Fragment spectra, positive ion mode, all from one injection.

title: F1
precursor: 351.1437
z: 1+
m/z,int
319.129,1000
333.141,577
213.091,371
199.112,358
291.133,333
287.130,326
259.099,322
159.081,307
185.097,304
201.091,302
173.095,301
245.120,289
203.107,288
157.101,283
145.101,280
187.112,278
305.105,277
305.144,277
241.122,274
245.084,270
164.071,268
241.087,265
Small ions: 159.081 C11H11O+, 145.101 C11H13+. No formula scored well. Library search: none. Eluted at 3.1 min.

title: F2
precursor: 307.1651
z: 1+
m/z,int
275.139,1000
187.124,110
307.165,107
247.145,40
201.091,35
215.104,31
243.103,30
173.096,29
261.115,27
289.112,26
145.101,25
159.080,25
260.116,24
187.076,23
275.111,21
Ion formula probably C16H23N2O4+. This scan alone may not settle the call. Eluted at 3.4 min.
Peaks: 307.165 C16H23N2O4+ (precursor); 275.139 C15H19N2O3+; 187.124 C12H15N2+

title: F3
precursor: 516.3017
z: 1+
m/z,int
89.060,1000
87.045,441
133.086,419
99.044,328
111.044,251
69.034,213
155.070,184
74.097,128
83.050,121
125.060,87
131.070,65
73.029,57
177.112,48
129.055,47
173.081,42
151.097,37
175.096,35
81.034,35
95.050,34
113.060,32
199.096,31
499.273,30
Ion formula probably C22H46NO12+. Eluted at 3.3 min.
Peaks: 177.112 C8H17O4+; 173.081 C8H13O4+; 155.070 C8H11O3+; 133.086 C6H13O3+; 131.070 C6H11O3+; 129.055 C6H9O3+; 125.060 C7H9O2+; 111.044 C6H7O2+; 99.044 C5H7O2+; 89.060 C4H9O2+; 87.045 C4H7O2+; 83.050 C5H7O+; 73.029 C3H5O2+; 69.034 C4H5O+
Ranked candidates for C22H42O12 [M+NH4]+: OCCOCCOCCOCCOC1COC2C(OCCOCCOCCOCCO)COC12 0.28; O=C(CCCCC(=O)OCCOCCOCCOCCO)OCCOCCOCCOCCO 0.06; OCCOCCOCCOCCOCCOC1COC2C(OCCOCCOCCO)COC12 (in silico) 0.03; something else 0.63

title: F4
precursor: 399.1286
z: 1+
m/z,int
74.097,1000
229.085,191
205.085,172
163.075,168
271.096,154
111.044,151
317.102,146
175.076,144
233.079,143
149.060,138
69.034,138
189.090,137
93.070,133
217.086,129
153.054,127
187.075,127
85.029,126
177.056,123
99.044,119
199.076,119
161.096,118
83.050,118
Ion formula probably C18H23O10+. Eluted at 3.2 min.
Peaks: 317.102 C17H17O6+; 217.086 C13H13O3+; 199.076 C13H11O2+; 187.075 C12H11O2+; 175.076 C11H11O2+; 163.075 C10H11O2+; 161.096 C11H13O+; 153.054 C8H9O3+; 149.060 C9H9O2+; 111.044 C6H7O2+; 99.044 C5H7O2+; 93.070 C7H9+; 85.029 C4H5O2+; 83.050 C5H7O+; 69.034 C4H5O+

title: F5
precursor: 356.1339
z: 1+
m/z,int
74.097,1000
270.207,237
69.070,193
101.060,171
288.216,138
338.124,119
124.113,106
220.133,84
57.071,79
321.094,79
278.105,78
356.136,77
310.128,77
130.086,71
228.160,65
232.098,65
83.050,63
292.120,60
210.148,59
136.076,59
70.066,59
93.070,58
Ion formula probably C16H22NO8+. Eluted at 3.1 min.
Peaks: 356.136 C16H22NO8+ (precursor); 338.124 C16H20NO7+; 232.098 C13H14NO3+; 220.133 C13H18NO2+; 210.148 C12H20NO2+; 136.076 C8H10NO+; 130.086 C6H12NO2+; 124.113 C8H14N+; 101.060 C5H9O2+; 93.070 C7H9+; 83.050 C5H7O+; 74.097 C4H12N+; 70.066 C4H8N+; 69.070 C5H9+; 57.071 C4H9+

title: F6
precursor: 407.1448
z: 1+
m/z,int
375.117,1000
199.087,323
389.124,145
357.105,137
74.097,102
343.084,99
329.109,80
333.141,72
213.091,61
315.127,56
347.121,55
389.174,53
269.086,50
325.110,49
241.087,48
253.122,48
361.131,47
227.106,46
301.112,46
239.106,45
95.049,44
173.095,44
Ion formula probably C19H23N2O8+. Another ion of the same compound would help confirm this. Eluted at 3.1 min.

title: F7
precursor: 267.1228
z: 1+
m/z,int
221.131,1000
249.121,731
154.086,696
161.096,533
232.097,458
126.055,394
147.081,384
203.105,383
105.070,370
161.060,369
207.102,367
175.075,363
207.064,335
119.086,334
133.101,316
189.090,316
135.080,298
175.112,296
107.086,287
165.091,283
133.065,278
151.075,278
Ion formula C14H19O5+; adduct and structure open. Eluted at 3.3 min.
Peaks: 207.102 C12H15O3+; 175.112 C12H15O+; 165.091 C10H13O2+; 161.096 C11H13O+; 161.060 C10H9O2+; 151.075 C9H11O2+; 147.081 C10H11O+; 135.080 C9H11O+; 133.101 C10H13+; 133.065 C9H9O+; 119.086 C9H11+; 107.086 C8H11+; 105.070 C8H9+

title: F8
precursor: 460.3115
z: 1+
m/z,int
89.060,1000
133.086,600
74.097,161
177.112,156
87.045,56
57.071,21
Ion formula probably C20H46NO10+. Eluted at 3.1 min.
Peaks: 177.112 C8H17O4+; 133.086 C6H13O3+; 89.060 C4H9O2+; 87.045 C4H7O2+
Ranked candidates for C20H42O10 [M+NH4]+: CC(C)(C)OOCCOCCOCCOCCOCCOCCOCCOCCO (in silico) 0.10; PEG-10EO, CCOCCOCCOCCOCCOCCOCCOCCOCCOCCO 0.04; something else 0.86

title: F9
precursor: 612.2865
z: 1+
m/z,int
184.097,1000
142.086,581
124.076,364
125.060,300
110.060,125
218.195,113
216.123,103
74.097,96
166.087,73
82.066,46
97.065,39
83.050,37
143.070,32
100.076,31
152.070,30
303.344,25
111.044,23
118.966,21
Ion formula probably C26H46NO15+. This scan alone may not settle the call. Eluted at 3.3 min.
Peaks: 216.123 C10H18NO4+; 184.097 C9H14NO3+; 166.087 C9H12NO2+; 142.086 C7H12NO2+; 125.060 C7H9O2+; 124.076 C7H10NO+; 110.060 C6H8NO+; 82.066 C5H8N+; 74.097 C4H12N+

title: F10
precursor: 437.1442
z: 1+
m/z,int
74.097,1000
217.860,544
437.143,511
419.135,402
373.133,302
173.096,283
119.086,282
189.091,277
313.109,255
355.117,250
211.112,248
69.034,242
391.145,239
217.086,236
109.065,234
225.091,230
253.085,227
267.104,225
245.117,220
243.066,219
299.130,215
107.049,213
Ion formula probably C21H25O10+. Eluted at 3.4 min.
Peaks: 437.143 C21H25O10+ (precursor); 419.135 C21H23O9+; 243.066 C14H11O4+; 225.091 C15H13O2+; 217.086 C13H13O3+; 211.112 C15H15O+; 189.091 C12H13O2+; 173.096 C12H13O+; 119.086 C9H11+; 109.065 C7H9O+; 107.049 C7H7O+; 69.034 C4H5O+

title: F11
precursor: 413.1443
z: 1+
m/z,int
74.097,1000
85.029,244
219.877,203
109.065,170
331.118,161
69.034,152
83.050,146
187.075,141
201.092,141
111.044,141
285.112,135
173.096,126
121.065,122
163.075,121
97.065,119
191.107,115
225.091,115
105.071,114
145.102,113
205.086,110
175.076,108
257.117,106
Ion formula probably C19H25O10+. Eluted at 3.2 min.
Peaks: 331.118 C18H19O6+; 285.112 C17H17O4+; 257.117 C16H17O3+; 225.091 C15H13O2+; 205.086 C12H13O3+; 201.092 C13H13O2+; 191.107 C12H15O2+; 187.075 C12H11O2+; 175.076 C11H11O2+; 173.096 C12H13O+; 163.075 C10H11O2+; 145.102 C11H13+; 121.065 C8H9O+; 111.044 C6H7O2+; 109.065 C7H9O+; 105.071 C8H9+; 97.065 C6H9O+; 85.029 C4H5O2+; 83.050 C5H7O+; 69.034 C4H5O+

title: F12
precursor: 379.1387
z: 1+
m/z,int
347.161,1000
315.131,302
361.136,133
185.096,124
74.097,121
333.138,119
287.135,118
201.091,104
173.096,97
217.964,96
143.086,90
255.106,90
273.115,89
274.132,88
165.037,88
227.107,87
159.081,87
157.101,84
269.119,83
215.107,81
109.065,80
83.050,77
Likely formula C19H22O8 ([M+H]+, ion C19H23O8+). Some main peaks are unassigned, so the spectrum may be mixed. Eluted at 3.1 min.

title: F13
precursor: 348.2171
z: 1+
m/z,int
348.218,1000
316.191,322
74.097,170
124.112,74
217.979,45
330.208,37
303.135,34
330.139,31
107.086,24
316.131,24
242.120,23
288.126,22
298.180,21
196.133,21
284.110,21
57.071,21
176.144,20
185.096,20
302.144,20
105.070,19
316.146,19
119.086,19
Likely formula C20H29NO4 ([M+H]+, ion C20H30NO4+). Eluted at 3.3 min.
Peaks: 348.218 C20H30NO4+ (precursor); 330.208 C20H28NO3+; 316.191 C19H26NO3+; 298.180 C19H24NO2+; 196.133 C11H18NO2+; 185.096 C13H13O+; 176.144 C12H18N+; 124.112 C8H14N+; 119.086 C9H11+; 107.086 C8H11+; 105.070 C8H9+; 74.097 C4H12N+; 57.071 C4H9+

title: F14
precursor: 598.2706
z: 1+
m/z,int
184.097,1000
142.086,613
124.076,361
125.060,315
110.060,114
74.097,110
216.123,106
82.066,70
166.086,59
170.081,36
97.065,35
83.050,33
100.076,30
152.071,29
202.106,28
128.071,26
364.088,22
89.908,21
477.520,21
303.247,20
Ion formula probably C25H44NO15+. Eluted at 3.1 min.
Peaks: 216.123 C10H18NO4+; 184.097 C9H14NO3+; 166.086 C9H12NO2+; 142.086 C7H12NO2+; 125.060 C7H9O2+; 124.076 C7H10NO+; 110.060 C6H8NO+; 82.066 C5H8N+; 74.097 C4H12N+

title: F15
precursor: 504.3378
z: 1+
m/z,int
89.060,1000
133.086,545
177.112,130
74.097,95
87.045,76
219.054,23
[M+NH4]+ of C22H46O11; best candidate, uncertain: CCOCCOCCOCCOCCOCCOCCOCCOCCOCCOCCO. Class: Organooxygen compounds. Eluted at 3.3 min.
Peaks: 177.112 C8H17O4+; 133.086 C6H13O3+; 89.060 C4H9O2+; 87.045 C4H7O2+
Ranked candidates for C22H46O11 [M+NH4]+: CCOCCOCCOCCOCCOCCOCCOCCOCCOCCOCCO 0.63; OCCOCCOCCOCCOCCCCOCCOCCOCCOCCOCCO 0.03; something else 0.34

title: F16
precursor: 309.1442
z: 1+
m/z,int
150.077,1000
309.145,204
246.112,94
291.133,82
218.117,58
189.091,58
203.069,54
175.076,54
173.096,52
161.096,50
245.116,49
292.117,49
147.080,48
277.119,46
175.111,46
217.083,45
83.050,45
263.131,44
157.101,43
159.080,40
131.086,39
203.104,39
Ion formula C15H21N2O5+; adduct and structure open. This scan alone may not settle the call. Eluted at 3.1 min.

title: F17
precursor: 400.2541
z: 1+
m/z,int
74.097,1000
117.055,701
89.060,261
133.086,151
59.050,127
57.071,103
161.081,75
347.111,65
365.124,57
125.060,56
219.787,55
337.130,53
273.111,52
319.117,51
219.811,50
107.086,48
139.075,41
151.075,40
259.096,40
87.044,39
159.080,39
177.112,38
Candidate ion formulas, none certain: C17H38NO9+ 0.56. Under C17H38NO9+: fragments: 161.081 C7H13O4+, 139.075 C8H11O2+, 133.086 C6H13O3+, 125.060 C7H9O2+, 117.055 C5H9O3+, 107.086 C8H11+, 89.060 C4H9O2+, 59.050 C3H7O+, 57.071 C4H9+. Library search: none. Eluted at 3.3 min.

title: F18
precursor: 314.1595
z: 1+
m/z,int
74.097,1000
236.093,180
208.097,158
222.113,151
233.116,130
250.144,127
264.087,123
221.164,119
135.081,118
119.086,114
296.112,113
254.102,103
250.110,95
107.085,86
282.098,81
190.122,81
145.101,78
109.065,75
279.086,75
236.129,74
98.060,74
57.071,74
Ion formula probably C15H24NO6+. Eluted at 3.2 min.
Peaks: 250.144 C14H20NO3+; 236.129 C13H18NO3+; 236.093 C12H14NO4+; 222.113 C12H16NO3+; 208.097 C11H14NO3+; 190.122 C12H16NO+; 145.101 C11H13+; 135.081 C9H11O+; 119.086 C9H11+; 109.065 C7H9O+; 107.085 C8H11+; 98.060 C5H8NO+; 74.097 C4H12N+; 57.071 C4H9+

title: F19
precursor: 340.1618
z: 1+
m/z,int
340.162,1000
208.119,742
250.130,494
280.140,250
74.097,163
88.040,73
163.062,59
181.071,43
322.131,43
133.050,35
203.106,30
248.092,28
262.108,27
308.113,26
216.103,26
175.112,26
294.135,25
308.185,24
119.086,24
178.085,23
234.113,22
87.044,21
Losses from the precursor: C5H8O4 to 208.119. Small ions: 88.040 C3H6NO2+, 74.097 C4H12N+. No formula scored well. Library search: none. Eluted at 3.1 min.

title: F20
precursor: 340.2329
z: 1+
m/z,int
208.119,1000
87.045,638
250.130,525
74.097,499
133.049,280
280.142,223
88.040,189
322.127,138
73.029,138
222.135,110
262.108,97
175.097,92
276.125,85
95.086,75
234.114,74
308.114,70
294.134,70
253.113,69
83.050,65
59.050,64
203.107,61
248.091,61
Candidate ion formulas, none certain: C15H34NO7+ 0.51. Under C15H34NO7+: peaks explained: 208.119 C8H18NO5+, 175.097 C8H15O4+, 133.049 C5H9O4+, 95.086 C7H11+, 87.045 C4H7O2+, 83.050 C5H7O+, 73.029 C3H5O2+, 59.050 C3H7O+. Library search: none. Eluted at 3.2 min.

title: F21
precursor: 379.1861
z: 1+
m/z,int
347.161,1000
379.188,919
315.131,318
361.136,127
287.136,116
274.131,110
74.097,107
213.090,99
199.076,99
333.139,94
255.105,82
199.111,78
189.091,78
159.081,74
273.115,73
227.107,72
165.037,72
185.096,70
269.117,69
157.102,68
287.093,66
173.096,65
Losses from the precursor: CH4O to 347.161. Small ions: 157.102 C12H13+, 74.097 C4H12N+. No formula scored well. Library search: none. Eluted at 3.1 min.

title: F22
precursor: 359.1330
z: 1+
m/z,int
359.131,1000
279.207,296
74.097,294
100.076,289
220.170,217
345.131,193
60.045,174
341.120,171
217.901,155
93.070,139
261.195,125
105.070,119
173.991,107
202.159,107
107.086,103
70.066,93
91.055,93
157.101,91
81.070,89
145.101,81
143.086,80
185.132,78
Small ions: 145.101 C11H13+, 143.086 C11H11+, 107.086 C8H11+, 105.070 C8H9+, 100.076 C5H10NO+, 93.070 C7H9+, 91.055 C7H7+, 81.070 C6H9+, 74.097 C4H12N+, 70.066 C4H8N+, 60.045 C2H6NO+. Often a marker: 91.055 (benzyl or tropylium), 70.066 (proline immonium); isomers are possible. Candidate ion formulas, none certain: C16H28BrN2O2+ 0.16. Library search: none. Eluted at 3.2 min.

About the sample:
Source given for the study: environmental samples
MS platform: Q Exactive HF
Preparation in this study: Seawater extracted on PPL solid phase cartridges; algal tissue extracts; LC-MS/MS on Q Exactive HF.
Water position: Mid_water
Extract: PPL solid phase extraction
Setting: kelp forest site 1
Material: seawater dissolved organic matter
Title: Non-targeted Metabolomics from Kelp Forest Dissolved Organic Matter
Keywords: Dissolved Organic Matter, DOM, Metabolomics, Kelp, Algae
